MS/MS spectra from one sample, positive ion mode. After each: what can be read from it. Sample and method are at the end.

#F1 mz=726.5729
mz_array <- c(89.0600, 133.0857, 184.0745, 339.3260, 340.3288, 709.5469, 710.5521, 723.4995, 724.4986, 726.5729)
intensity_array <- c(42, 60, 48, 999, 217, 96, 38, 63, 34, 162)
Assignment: Likely formula C38H76O11 ([M+NH4]+, ion C38H80NO11+). (p = 0.77). Elutes at 410 s.
Peaks: 339.3260: C22H43O2+; 709.5469: C38H77O11+; 726.5729: C38H80NO11+ precursor
Candidates for C38H76O11 [M+NH4]+, with the chance of each: 23% CCCCCCCCC=CCCCCCCCCOCCOCCOCCOCCOCCOCCOCCOCCOCCOCCO; 11% CCCCCCCCCCCCCCCCCCCC(=O)OCCOCCOCCOCCOCCOCCOCCOCCOCCO (in silico); 66% not listed

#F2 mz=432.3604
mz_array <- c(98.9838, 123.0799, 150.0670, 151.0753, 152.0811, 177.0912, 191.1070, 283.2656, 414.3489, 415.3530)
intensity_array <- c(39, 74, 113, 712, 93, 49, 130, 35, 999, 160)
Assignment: Ranked ion formulas (unconfirmed): C24H51NO3P+ (62% of fragment height). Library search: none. Elutes at 396 s.

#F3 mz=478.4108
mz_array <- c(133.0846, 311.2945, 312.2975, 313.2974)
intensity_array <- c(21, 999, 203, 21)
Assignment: The ion is C26H56NO6+. Some main peaks are unassigned, so the spectrum may be mixed. Elutes at 398 s.

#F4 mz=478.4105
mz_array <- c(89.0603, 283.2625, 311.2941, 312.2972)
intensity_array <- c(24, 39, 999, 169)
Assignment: The ion is C26H56NO6+. Some main peaks are unassigned, so the spectrum may be mixed. Elutes at 401 s.

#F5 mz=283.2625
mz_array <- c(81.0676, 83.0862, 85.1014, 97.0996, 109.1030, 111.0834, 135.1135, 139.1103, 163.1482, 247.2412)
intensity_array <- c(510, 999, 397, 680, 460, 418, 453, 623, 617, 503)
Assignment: Precursor loses 2 H2O to 247.2412. Low-mass fragments fit 85.1014 C6H13+. Formula: undetermined. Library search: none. Elutes at 392 s.

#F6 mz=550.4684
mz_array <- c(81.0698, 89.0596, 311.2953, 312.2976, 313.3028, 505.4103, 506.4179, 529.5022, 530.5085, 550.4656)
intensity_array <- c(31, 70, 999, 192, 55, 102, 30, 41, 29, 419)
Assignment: The ion is C30H64NO7+. Some main peaks are unassigned, so the spectrum may be mixed. Elutes at 394 s.

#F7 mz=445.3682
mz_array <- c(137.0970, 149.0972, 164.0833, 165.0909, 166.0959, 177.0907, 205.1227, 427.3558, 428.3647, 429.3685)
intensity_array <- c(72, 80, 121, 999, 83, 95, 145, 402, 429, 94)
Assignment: Likely formula C29H48O3 ([M+H]+, ion C29H49O3+). Class: Prenol lipids. (p = 0.85). Elutes at 413 s.
Peaks: 137.0970: C9H13O+; 164.0833: C10H12O2+•; 165.0909: C10H13O2+; 177.0907: C11H13O2+; 205.1227: C13H17O2+; 427.3558: C29H47O2+; 428.3647: C29H48O2+•
Candidates for C29H48O3 [M+H]+, with the chance of each: 4% Cc1c(C)c2c(c(C)c1O)CC(=O)C(C)(CCCC(C)CCCC(C)CCCC(C)C)O2; 3% Cc1c(C)c2c(c(C)c1O)CCC(C)(CCCC(C)CCCC(C)CCCC(C)C=O)O2 (in silico); 3% Cc1c(C)c2c(c(C)c1O)CCC(C)(CCCC(C)CCCC(C)CCCC1(C)CO1)O2 (in silico); 90% not listed

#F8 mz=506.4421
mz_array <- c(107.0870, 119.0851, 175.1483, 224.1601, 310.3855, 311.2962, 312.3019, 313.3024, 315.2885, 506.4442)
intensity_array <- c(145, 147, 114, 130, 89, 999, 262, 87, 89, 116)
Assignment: Low-mass fragments fit 119.0851 C9H11+. Formula: undetermined. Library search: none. Elutes at 401 s.

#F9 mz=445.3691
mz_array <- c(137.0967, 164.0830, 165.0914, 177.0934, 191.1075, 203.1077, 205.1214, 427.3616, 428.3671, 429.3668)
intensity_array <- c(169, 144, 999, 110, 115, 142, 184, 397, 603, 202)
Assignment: Likely formula C29H48O3 ([M+H]+, ion C29H49O3+). Class: Prenol lipids. This scan alone may not settle the call. (p = 0.78). Elutes at 412 s.
Peaks: 137.0967: C9H13O+; 164.0830: C10H12O2+•; 165.0914: C10H13O2+; 191.1075: C12H15O2+; 205.1214: C13H17O2+
Candidates for C29H48O3 [M+H]+, with the chance of each: 4% Cc1c(C)c2c(c(C)c1O)CC(=O)C(C)(CCCC(C)CCCC(C)CCCC(C)C)O2; 3% Cc1c(C)c2c(c(C)c1O)CCC(C)(CCCC(C)CCCC(C)CCCC(C)C=O)O2 (in silico); 3% Cc1c(C)c2c(c(C)c1O)CCC(C)(CCCC(C)CCCC(C)CCCC1(C)CO1)O2 (in silico); 90% not listed

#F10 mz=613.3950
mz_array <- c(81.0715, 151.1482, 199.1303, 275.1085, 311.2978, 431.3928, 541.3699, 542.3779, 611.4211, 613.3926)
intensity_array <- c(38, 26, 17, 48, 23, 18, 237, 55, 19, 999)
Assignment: Low-mass fragments fit 151.1482 C11H19+. Formula: undetermined. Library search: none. Elutes at 411 s.

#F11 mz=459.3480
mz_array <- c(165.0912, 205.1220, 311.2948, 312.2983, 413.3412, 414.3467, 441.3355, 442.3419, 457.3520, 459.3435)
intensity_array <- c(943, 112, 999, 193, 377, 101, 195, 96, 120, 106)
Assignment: Likely formula C29H46O4 ([M+H]+, ion C29H47O4+). Class: Prenol lipids. (p = 0.83). Elutes at 396 s.
Peaks: 165.0912: C10H13O2+; 205.1220: C13H17O2+; 311.2948: C20H39O2+; 413.3412: C28H45O2+; 441.3355: C29H45O3+; 459.3435: C29H47O4+ precursor

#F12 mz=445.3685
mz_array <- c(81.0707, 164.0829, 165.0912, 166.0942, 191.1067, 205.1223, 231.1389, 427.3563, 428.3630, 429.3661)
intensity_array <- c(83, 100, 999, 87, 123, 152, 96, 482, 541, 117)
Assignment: Likely formula C29H48O3 ([M+H]+, ion C29H49O3+). Class: Prenol lipids. (p = 0.84). Elutes at 412 s.
Peaks: 81.0707: C6H9+; 164.0829: C10H12O2+•; 165.0912: C10H13O2+; 191.1067: C12H15O2+; 205.1223: C13H17O2+; 231.1389: C15H19O2+; 427.3563: C29H47O2+
Candidates for C29H48O3 [M+H]+, with the chance of each: 4% Cc1c(C)c2c(c(C)c1O)CC(=O)C(C)(CCCC(C)CCCC(C)CCCC(C)C)O2; 3% Cc1c(C)c2c(c(C)c1O)CCC(C)(CCCC(C)CCCC(C)CCCC(C)C=O)O2 (in silico); 3% Cc1c(C)c2c(c(C)c1O)CCC(C)(CCCC(C)CCCC(C)CCCC1(C)CO1)O2 (in silico); 90% not listed

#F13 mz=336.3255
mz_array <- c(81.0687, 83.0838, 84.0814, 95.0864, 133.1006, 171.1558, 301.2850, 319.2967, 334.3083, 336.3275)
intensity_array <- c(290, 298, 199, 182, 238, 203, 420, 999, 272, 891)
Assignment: Tentative composition C22H42NO+. Elutes at 408 s.

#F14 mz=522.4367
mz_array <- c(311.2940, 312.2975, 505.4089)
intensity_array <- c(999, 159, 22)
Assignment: The ion is C28H60NO7+. Some main peaks are unassigned, so the spectrum may be mixed. Elutes at 393 s.

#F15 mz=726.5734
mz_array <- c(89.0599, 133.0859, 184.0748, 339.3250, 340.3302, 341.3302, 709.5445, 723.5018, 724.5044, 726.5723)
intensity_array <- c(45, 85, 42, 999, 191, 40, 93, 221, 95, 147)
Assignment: Likely formula C38H76O11 ([M+NH4]+, ion C38H80NO11+). (p = 0.76). Elutes at 411 s.
Peaks: 184.0748: C12H10NO+; 339.3250: C22H43O2+; 709.5445: C38H77O11+; 726.5723: C38H80NO11+ precursor
Candidates for C38H76O11 [M+NH4]+, with the chance of each: 23% CCCCCCCCC=CCCCCCCCCOCCOCCOCCOCCOCCOCCOCCOCCOCCOCCO; 11% CCCCCCCCCCCCCCCCCCCC(=O)OCCOCCOCCOCCOCCOCCOCCOCCOCCO (in silico); 66% not listed

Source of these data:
Organism: Homo sapiens
Mass spectrometer: maXis
Preparation in this study: Fecal extracts analysed by untargeted LC-MS/MS on a Bruker maXis qTOF mass spectrometer.
Sample: plant types per week: fewer than 5; material: feces; method: maXis qTOF LC-MS/MS
Dataset: Feature-Based Molecular Networking Workshop - American Gut subset with metadata for plant consumption
Repository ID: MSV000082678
